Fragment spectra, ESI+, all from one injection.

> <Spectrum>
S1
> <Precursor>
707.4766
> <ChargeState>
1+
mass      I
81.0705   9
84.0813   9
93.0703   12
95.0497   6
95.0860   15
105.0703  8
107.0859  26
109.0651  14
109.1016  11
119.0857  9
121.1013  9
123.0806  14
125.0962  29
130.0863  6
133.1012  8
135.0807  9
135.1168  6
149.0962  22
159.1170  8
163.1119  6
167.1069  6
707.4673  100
By mass alone: 163.1119 C11H15O+, 159.1170 C12H15+, 149.0962 C10H13O+, 135.1168 C10H15+, 135.0807 C9H11O+, 133.1012 C10H13+, 130.0863 C6H12NO2+, 125.0962 C8H13O+, 123.0806 C8H11O+, 121.1013 C9H13+, 119.0857 C9H11+, 109.1016 C8H13+, 109.0651 C7H9O+, 107.0859 C8H11+, 105.0703 C8H9+, 95.0860 C7H11+, 95.0497 C6H7O+, 93.0703 C7H9+, 84.0813 C5H10N+, 81.0705 C6H9+. Often a marker: 84.0813 (lysine or pipecolate immonium); isomers are possible. RT = 739 s

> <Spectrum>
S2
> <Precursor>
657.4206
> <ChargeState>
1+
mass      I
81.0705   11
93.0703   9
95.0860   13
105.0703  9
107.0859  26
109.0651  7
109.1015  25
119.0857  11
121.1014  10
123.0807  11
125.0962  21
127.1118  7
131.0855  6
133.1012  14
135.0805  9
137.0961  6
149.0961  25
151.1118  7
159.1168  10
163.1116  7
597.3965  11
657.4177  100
Ranked ion formulas (unconfirmed): C35H61O11+ (95% of fragment height). Top candidate: [M+H]+ of C35H60O11. Under C35H61O11+: fragment formulas: 163.1116 C11H15O+, 159.1168 C12H15+, 151.1118 C10H15O+, 149.0961 C10H13O+, 137.0961 C9H13O+, 135.0805 C9H11O+, 133.1012 C10H13+, 131.0855 C10H11+, 127.1118 C8H15O+, 125.0962 C8H13O+, 123.0807 C8H11O+, 121.1014 C9H13+, 119.0857 C9H11+, 109.1015 C8H13+, 109.0651 C7H9O+, 107.0859 C8H11+, 105.0703 C8H9+, 95.0860 C7H11+, 93.0703 C7H9+, 81.0705 C6H9+. RT = 744 s

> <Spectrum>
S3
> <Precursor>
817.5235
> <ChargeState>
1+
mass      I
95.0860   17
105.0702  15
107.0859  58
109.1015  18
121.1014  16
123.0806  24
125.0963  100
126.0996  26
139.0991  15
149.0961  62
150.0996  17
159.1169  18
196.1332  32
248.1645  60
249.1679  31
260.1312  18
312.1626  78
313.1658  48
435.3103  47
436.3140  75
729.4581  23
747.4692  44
By mass alone: 159.1169 C12H15+, 149.0961 C10H13O+, 125.0963 C8H13O+, 123.0806 C8H11O+, 121.1014 C9H13+, 109.1015 C8H13+, 107.0859 C8H11+, 105.0702 C8H9+, 95.0860 C7H11+. RT = 749 s

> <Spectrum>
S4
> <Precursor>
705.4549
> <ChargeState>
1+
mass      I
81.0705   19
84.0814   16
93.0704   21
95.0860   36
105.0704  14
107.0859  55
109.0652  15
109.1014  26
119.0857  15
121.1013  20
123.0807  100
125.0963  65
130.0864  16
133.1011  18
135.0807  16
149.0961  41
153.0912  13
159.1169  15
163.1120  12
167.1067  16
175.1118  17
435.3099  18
By mass alone: 163.1120 C11H15O+, 159.1169 C12H15+, 149.0961 C10H13O+, 135.0807 C9H11O+, 133.1011 C10H13+, 130.0864 C6H12NO2+, 125.0963 C8H13O+, 123.0807 C8H11O+, 121.1013 C9H13+, 119.0857 C9H11+, 109.1014 C8H13+, 109.0652 C7H9O+, 107.0859 C8H11+, 105.0704 C8H9+, 95.0860 C7H11+, 93.0704 C7H9+, 84.0814 C5H10N+, 81.0705 C6H9+. Often a marker: 84.0814 (lysine or pipecolate immonium); isomers are possible. RT = 753 s

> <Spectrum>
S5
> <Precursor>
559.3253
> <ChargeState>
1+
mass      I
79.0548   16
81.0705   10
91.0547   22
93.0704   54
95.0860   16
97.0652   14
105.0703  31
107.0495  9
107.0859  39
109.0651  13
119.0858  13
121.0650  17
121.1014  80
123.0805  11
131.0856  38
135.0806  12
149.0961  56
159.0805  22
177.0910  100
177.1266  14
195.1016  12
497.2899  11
By mass alone: 149.0961 C10H13O+, 135.0806 C9H11O+, 131.0856 C10H11+, 123.0805 C8H11O+, 121.1014 C9H13+, 121.0650 C8H9O+, 119.0858 C9H11+, 109.0651 C7H9O+, 107.0859 C8H11+, 107.0495 C7H7O+, 105.0703 C8H9+, 97.0652 C6H9O+, 95.0860 C7H11+, 93.0704 C7H9+, 91.0547 C7H7+, 81.0705 C6H9+, 79.0548 C6H7+. Often a marker: 91.0547 (benzyl or tropylium); isomers are possible. Ranked ion formulas (unconfirmed): C32H47O8+ (96% of fragment height); C24H51N2O10S+ (96% of fragment height). RT = 762 s

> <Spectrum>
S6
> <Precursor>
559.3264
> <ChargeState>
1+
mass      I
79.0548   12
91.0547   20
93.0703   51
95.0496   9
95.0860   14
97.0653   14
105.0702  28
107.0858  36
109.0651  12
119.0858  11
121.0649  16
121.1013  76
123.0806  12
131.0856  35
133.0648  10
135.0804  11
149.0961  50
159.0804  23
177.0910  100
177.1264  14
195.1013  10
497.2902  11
Ranked ion formulas (unconfirmed): C32H47O8+ (96% of fragment height). Top candidate: [M+H]+ of C32H46O8. Under C32H47O8+: peaks explained: 497.2902 C30H41O6+, 195.1013 C11H15O3+, 177.0910 C11H13O2+, 159.0804 C11H11O+, 149.0961 C10H13O+, 135.0804 C9H11O+, 133.0648 C9H9O+, 131.0856 C10H11+, 123.0806 C8H11O+, 121.1013 C9H13+, 121.0649 C8H9O+, 119.0858 C9H11+, 109.0651 C7H9O+, 107.0858 C8H11+, 105.0702 C8H9+, 97.0653 C6H9O+, 95.0860 C7H11+, 95.0496 C6H7O+, 93.0703 C7H9+, 91.0547 C7H7+, 79.0548 C6H7+. RT = 762 s

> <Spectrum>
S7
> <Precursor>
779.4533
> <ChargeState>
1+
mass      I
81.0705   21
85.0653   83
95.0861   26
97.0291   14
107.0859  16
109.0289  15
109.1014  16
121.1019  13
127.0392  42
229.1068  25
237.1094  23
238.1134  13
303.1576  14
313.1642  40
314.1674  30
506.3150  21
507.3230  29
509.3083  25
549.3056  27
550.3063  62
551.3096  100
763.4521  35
By mass alone: 127.0392 C6H7O3+, 121.1019 C9H13+, 109.1014 C8H13+, 109.0289 C6H5O2+, 107.0859 C8H11+, 97.0291 C5H5O2+, 95.0861 C7H11+, 85.0653 C5H9O+, 81.0705 C6H9+. RT = 762 s

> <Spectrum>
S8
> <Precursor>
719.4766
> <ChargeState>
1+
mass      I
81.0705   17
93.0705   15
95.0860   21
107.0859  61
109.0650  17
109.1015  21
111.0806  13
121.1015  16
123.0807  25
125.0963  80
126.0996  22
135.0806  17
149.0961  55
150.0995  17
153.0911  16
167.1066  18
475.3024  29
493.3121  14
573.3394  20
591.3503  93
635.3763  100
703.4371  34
By mass alone: 149.0961 C10H13O+, 135.0806 C9H11O+, 125.0963 C8H13O+, 123.0807 C8H11O+, 121.1015 C9H13+, 111.0806 C7H11O+, 109.1015 C8H13+, 109.0650 C7H9O+, 107.0859 C8H11+, 95.0860 C7H11+, 93.0705 C7H9+, 81.0705 C6H9+. RT = 771 s

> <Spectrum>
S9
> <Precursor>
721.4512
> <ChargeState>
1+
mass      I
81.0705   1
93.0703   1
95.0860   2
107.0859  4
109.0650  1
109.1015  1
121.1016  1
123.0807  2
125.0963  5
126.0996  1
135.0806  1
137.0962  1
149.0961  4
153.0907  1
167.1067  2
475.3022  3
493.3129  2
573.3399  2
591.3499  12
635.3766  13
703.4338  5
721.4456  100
By mass alone: 149.0961 C10H13O+, 137.0962 C9H13O+, 135.0806 C9H11O+, 125.0963 C8H13O+, 123.0807 C8H11O+, 121.1016 C9H13+, 109.1015 C8H13+, 109.0650 C7H9O+, 107.0859 C8H11+, 95.0860 C7H11+, 93.0703 C7H9+, 81.0705 C6H9+. RT = 773 s

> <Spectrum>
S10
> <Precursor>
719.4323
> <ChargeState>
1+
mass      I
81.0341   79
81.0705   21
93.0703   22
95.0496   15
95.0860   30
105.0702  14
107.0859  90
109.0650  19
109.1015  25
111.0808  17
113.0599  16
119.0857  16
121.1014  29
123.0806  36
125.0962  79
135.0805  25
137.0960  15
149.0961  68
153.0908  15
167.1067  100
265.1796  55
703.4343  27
By mass alone: 149.0961 C10H13O+, 137.0960 C9H13O+, 135.0805 C9H11O+, 125.0962 C8H13O+, 123.0806 C8H11O+, 121.1014 C9H13+, 119.0857 C9H11+, 113.0599 C6H9O2+, 111.0808 C7H11O+, 109.1015 C8H13+, 109.0650 C7H9O+, 107.0859 C8H11+, 105.0702 C8H9+, 95.0860 C7H11+, 95.0496 C6H7O+, 93.0703 C7H9+, 81.0705 C6H9+, 81.0341 C5H5O+. Ranked ion formulas (unconfirmed): C35H63N2O13+ (96% of fragment height). RT = 782 s

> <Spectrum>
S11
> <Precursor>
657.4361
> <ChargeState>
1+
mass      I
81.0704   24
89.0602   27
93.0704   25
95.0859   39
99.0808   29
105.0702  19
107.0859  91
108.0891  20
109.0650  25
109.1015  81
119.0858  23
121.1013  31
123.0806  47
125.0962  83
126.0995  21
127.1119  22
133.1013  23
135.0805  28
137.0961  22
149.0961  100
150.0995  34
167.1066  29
[M+H]+ of C39H60O8; a weak lead is C=CC=CCCC1OC2CCC3(C)OC4C(O)CC5(C)OC(CCC=C(C)C(C)=CC=O)C(C)CC5OC4CC3OC2CCC1(C)O or something close to it. Estimated probability 0.51. RT = 784 s.
Ranked candidates for C39H60O8 [M+H]+: C=CC=CCCC1OC2CCC3(C)OC4C(O)CC5(C)OC(CCC=C(C)C(C)=CC=O)C(C)CC5OC4CC3OC2CCC1(C)O, p=0.21; C=CC=CCCC1CC(C)(O)CC2OC3CC4OC5CC(C)C(CCC=C(C)C(C)=CC=O)OC5(C)CC(O)C4OC3(C)CCC2O1, p=0.10; something else, p=0.69
Annotated peaks: 167.1066 C10H15O2+; 149.0961 C10H13O+; 137.0961 C9H13O+; 135.0805 C9H11O+; 133.1013 C10H13+; 127.1119 C8H15O+; 125.0962 C8H13O+; 123.0806 C8H11O+; 121.1013 C9H13+; 119.0858 C9H11+; 109.1015 C8H13+; 109.0650 C7H9O+; 107.0859 C8H11+; 105.0702 C8H9+; 99.0808 C6H11O+; 95.0859 C7H11+; 93.0704 C7H9+; 81.0704 C6H9+

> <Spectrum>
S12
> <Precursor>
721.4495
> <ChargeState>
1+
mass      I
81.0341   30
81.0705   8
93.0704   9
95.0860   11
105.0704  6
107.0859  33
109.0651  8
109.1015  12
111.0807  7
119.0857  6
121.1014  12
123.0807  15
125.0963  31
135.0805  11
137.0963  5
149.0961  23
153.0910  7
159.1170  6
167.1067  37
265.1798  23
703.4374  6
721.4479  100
Ranked ion formulas (unconfirmed): C40H65O11+ (97% of fragment height); C35H65N2O13+ (100% of fragment height). Top candidate: [M+H]+ of C40H64O11. Under C40H65O11+: fragment formulas: 265.1798 C16H25O3+, 167.1067 C10H15O2+, 159.1170 C12H15+, 153.0910 C9H13O2+, 149.0961 C10H13O+, 137.0963 C9H13O+, 135.0805 C9H11O+, 125.0963 C8H13O+, 123.0807 C8H11O+, 121.1014 C9H13+, 119.0857 C9H11+, 111.0807 C7H11O+, 109.1015 C8H13+, 109.0651 C7H9O+, 107.0859 C8H11+, 105.0704 C8H9+, 95.0860 C7H11+, 93.0704 C7H9+, 81.0705 C6H9+, 81.0341 C5H5O+. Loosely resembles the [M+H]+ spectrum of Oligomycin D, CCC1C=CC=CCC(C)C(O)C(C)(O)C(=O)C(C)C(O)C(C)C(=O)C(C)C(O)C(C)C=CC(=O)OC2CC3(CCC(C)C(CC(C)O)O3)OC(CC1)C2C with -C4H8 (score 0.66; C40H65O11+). RT = 785 s

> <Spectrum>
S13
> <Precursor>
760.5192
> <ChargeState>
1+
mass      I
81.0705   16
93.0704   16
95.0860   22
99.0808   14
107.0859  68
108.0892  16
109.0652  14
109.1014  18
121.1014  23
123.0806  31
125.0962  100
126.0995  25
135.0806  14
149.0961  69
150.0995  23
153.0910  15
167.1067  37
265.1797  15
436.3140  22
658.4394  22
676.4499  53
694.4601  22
Best ion formula, uncertain: C40H74NO12+. Estimated probability 0.61. RT = 790 s.
Annotated peaks: 265.1797 C16H25O3+; 167.1067 C10H15O2+; 153.0910 C9H13O2+; 149.0961 C10H13O+; 135.0806 C9H11O+; 125.0962 C8H13O+; 123.0806 C8H11O+; 121.1014 C9H13+; 109.1014 C8H13+; 109.0652 C7H9O+; 107.0859 C8H11+; 99.0808 C6H11O+; 95.0860 C7H11+; 93.0704 C7H9+; 81.0705 C6H9+

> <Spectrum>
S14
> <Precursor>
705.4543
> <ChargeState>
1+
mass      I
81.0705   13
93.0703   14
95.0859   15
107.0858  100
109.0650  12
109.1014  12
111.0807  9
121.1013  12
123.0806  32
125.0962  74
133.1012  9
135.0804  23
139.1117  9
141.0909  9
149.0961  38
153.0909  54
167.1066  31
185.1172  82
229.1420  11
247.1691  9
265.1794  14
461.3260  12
Best ion formula, uncertain: C40H65O10+. Estimated probability 0.61. RT = 792 s.
Annotated peaks: 461.3260 C28H45O5+; 265.1794 C16H25O3+; 247.1691 C16H23O2+; 185.1172 C10H17O3+; 167.1066 C10H15O2+; 153.0909 C9H13O2+; 149.0961 C10H13O+; 141.0909 C8H13O2+; 139.1117 C9H15O+; 135.0804 C9H11O+; 133.1012 C10H13+; 125.0962 C8H13O+; 123.0806 C8H11O+; 121.1013 C9H13+; 111.0807 C7H11O+; 109.1014 C8H13+; 109.0650 C7H9O+; 107.0858 C8H11+; 95.0859 C7H11+; 93.0703 C7H9+; 81.0705 C6H9+

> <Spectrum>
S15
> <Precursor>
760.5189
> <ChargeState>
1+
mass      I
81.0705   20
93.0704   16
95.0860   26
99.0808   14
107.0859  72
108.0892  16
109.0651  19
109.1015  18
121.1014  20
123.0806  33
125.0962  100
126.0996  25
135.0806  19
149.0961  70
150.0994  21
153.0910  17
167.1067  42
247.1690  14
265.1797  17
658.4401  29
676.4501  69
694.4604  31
Best ion formula, uncertain: C40H74NO12+. Estimated probability 0.61. RT = 792 s.
Annotated peaks: 265.1797 C16H25O3+; 247.1690 C16H23O2+; 167.1067 C10H15O2+; 153.0910 C9H13O2+; 149.0961 C10H13O+; 135.0806 C9H11O+; 125.0962 C8H13O+; 123.0806 C8H11O+; 121.1014 C9H13+; 109.1015 C8H13+; 109.0651 C7H9O+; 107.0859 C8H11+; 99.0808 C6H11O+; 95.0860 C7H11+; 93.0704 C7H9+; 81.0705 C6H9+

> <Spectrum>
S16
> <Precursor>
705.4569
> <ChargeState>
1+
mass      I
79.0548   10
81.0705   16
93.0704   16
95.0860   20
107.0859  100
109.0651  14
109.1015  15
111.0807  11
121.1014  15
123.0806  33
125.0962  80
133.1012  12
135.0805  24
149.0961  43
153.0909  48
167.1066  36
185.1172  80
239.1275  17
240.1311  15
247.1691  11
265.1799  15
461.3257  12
Best ion formula, uncertain: C40H65O10+. Estimated probability 0.61. RT = 796 s.
Annotated peaks: 461.3257 C28H45O5+; 265.1799 C16H25O3+; 247.1691 C16H23O2+; 239.1275 C13H19O4+; 185.1172 C10H17O3+; 167.1066 C10H15O2+; 153.0909 C9H13O2+; 149.0961 C10H13O+; 135.0805 C9H11O+; 133.1012 C10H13+; 125.0962 C8H13O+; 123.0806 C8H11O+; 121.1014 C9H13+; 111.0807 C7H11O+; 109.1015 C8H13+; 109.0651 C7H9O+; 107.0859 C8H11+; 95.0860 C7H11+; 93.0704 C7H9+; 81.0705 C6H9+; 79.0548 C6H7+

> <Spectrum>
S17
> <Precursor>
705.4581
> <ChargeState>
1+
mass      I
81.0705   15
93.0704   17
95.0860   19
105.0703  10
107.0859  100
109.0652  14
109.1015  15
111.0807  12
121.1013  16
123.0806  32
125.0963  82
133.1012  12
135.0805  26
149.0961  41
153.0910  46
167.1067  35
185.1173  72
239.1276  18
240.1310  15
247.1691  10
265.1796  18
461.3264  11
Best ion formula, uncertain: C40H65O10+. Estimated probability 0.61. RT = 797 s.
Annotated peaks: 461.3264 C28H45O5+; 265.1796 C16H25O3+; 247.1691 C16H23O2+; 239.1276 C13H19O4+; 185.1173 C10H17O3+; 167.1067 C10H15O2+; 153.0910 C9H13O2+; 149.0961 C10H13O+; 135.0805 C9H11O+; 133.1012 C10H13+; 125.0963 C8H13O+; 123.0806 C8H11O+; 121.1013 C9H13+; 111.0807 C7H11O+; 109.1015 C8H13+; 109.0652 C7H9O+; 107.0859 C8H11+; 105.0703 C8H9+; 95.0860 C7H11+; 93.0704 C7H9+; 81.0705 C6H9+

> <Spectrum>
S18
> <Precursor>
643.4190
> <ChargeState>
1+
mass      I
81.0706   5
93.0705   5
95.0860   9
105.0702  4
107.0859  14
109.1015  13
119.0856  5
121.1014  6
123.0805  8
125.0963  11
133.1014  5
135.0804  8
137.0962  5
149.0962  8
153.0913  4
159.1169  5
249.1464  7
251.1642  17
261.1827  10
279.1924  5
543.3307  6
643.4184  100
By mass alone: 159.1169 C12H15+, 153.0913 C9H13O2+, 149.0962 C10H13O+, 137.0962 C9H13O+, 135.0804 C9H11O+, 133.1014 C10H13+, 125.0963 C8H13O+, 123.0805 C8H11O+, 121.1014 C9H13+, 119.0856 C9H11+, 109.1015 C8H13+, 107.0859 C8H11+, 105.0702 C8H9+, 95.0860 C7H11+, 93.0705 C7H9+, 81.0706 C6H9+. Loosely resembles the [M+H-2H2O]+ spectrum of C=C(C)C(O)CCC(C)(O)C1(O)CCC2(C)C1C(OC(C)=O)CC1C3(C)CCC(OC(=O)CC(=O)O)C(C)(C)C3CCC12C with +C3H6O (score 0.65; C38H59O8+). RT = 798 s

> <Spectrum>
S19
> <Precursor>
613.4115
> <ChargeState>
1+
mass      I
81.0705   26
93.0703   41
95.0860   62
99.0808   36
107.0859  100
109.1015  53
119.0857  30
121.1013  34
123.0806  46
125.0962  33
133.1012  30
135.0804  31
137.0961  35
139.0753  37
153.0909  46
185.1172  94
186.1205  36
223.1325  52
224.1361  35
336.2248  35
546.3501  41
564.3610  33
Ion C37H57O7+, likely [M+H]+ of C37H56O7; structure open. Estimated probability 0.75. RT = 803 s.
Annotated peaks: 223.1325 C13H19O3+; 185.1172 C10H17O3+; 153.0909 C9H13O2+; 139.0753 C8H11O2+; 137.0961 C9H13O+; 135.0804 C9H11O+; 133.1012 C10H13+; 125.0962 C8H13O+; 123.0806 C8H11O+; 121.1013 C9H13+; 119.0857 C9H11+; 109.1015 C8H13+; 107.0859 C8H11+; 99.0808 C6H11O+; 95.0860 C7H11+; 93.0703 C7H9+; 81.0705 C6H9+

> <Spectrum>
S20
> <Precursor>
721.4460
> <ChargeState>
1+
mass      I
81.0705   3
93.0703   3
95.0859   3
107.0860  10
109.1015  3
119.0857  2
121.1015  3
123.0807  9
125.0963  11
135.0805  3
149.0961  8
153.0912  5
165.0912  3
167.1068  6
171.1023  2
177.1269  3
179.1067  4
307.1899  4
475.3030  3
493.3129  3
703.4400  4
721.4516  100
By mass alone: 171.1023 C9H15O3+, 149.0961 C10H13O+, 135.0805 C9H11O+, 125.0963 C8H13O+, 123.0807 C8H11O+, 121.1015 C9H13+, 119.0857 C9H11+, 109.1015 C8H13+, 107.0860 C8H11+, 95.0859 C7H11+, 93.0703 C7H9+, 81.0705 C6H9+. RT = 807 s

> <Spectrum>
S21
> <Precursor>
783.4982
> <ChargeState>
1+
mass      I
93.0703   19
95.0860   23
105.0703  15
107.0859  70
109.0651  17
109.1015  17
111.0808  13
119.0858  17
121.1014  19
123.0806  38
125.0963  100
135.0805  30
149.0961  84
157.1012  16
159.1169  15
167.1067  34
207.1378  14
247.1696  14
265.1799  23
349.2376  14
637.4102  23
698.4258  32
By mass alone: 159.1169 C12H15+, 157.1012 C12H13+, 149.0961 C10H13O+, 135.0805 C9H11O+, 125.0963 C8H13O+, 123.0806 C8H11O+, 121.1014 C9H13+, 119.0858 C9H11+, 111.0808 C7H11O+, 109.1015 C8H13+, 109.0651 C7H9O+, 107.0859 C8H11+, 105.0703 C8H9+, 95.0860 C7H11+, 93.0703 C7H9+. RT = 808 s

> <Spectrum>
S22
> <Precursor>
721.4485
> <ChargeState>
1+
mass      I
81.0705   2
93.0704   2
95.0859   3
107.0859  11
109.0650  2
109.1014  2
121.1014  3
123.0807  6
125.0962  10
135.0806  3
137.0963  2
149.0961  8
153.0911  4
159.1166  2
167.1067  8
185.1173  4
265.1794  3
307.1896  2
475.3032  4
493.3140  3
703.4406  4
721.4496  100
Losses from the precursor: H2O to 703.4406. Ranked ion formulas (unconfirmed): C35H65N2O13+ (92% of fragment height). Under C35H65N2O13+: peaks explained: 703.4406 C35H63N2O12+, 493.3140 C23H45N2O9+, 475.3032 C23H43N2O8+, 185.1173 C10H17O3+, 167.1067 C10H15O2+, 159.1166 C12H15+, 153.0911 C9H13O2+, 149.0961 C10H13O+, 137.0963 C9H13O+, 135.0806 C9H11O+, 125.0962 C8H13O+, 123.0807 C8H11O+, 121.1014 C9H13+, 109.1014 C8H13+, 109.0650 C7H9O+, 107.0859 C8H11+, 95.0859 C7H11+, 93.0704 C7H9+, 81.0705 C6H9+. RT = 813 s

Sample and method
Sample origin: Streptomyces sp. 11-1-2
Acquired on: Q Exactive
Preparation in this study: Agar plate cultures extracted with ethyl acetate, dried, redissolved in methanol; Vanquish UHPLC, C18 column, water/acetonitrile with formic acid gradient, Q Exactive Orbitrap, mixed polarity mode.
Study design: Streptomyces sp. 11-1-2, a potato scab pathogen, was cultured on two nutrient-rich agar media to profile its specialized metabolites, including the phytotoxins nigericin and geldanamycin. Extracts from strain cultures were compared with medium-only controls.
Run details: genotype: wild type; medium: modified maltose-yeast extract-malt extract agar; material: agar culture ethyl acetate extract; strain: 11-1-2; time: 14 days
Title: Metabolomics of plant pathogen Streptomyces sp. 11-1-2
MassIVE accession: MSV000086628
